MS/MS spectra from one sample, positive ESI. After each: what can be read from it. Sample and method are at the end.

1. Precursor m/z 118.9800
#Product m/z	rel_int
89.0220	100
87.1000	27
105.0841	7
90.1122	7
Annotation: Reads as inorganic or metal-containing ion. This scan alone may not settle the call. Confidence 0.78. tR 776 s.

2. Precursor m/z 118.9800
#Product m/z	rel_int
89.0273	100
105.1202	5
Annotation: Reads as inorganic or metal-containing ion. This scan alone may not settle the call. Confidence 0.78. tR 778 s.

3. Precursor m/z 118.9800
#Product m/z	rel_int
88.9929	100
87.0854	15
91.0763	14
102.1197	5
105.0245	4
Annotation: Reads as inorganic or metal-containing ion. This scan alone may not settle the call. Confidence 0.78. tR 779 s.

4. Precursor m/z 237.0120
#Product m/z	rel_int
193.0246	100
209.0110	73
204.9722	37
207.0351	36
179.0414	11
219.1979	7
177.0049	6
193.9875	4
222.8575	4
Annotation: Reads as inorganic or metal-containing ion. This scan alone may not settle the call. Confidence 0.78. tR 780 s.

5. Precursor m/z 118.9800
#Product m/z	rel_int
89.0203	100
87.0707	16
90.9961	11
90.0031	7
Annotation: Reads as inorganic or metal-containing ion. This scan alone may not settle the call. Confidence 0.78. tR 781 s.

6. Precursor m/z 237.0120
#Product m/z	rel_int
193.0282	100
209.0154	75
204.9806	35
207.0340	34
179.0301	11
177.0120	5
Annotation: Reads as inorganic or metal-containing ion. This scan alone may not settle the call. Confidence 0.78. tR 782 s.

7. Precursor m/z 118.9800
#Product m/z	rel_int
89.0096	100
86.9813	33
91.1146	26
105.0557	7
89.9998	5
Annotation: Reads as inorganic or metal-containing ion. This scan alone may not settle the call. Confidence 0.78. tR 783 s.

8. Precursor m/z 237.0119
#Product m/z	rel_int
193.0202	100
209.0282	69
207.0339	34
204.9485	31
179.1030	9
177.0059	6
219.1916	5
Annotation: Reads as inorganic or metal-containing ion. This scan alone may not settle the call. Confidence 0.78. tR 784 s.

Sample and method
Instrument: LTQ Orbitrap Velos (Thermo Scientific)
Run type: pooled QC
Dataset: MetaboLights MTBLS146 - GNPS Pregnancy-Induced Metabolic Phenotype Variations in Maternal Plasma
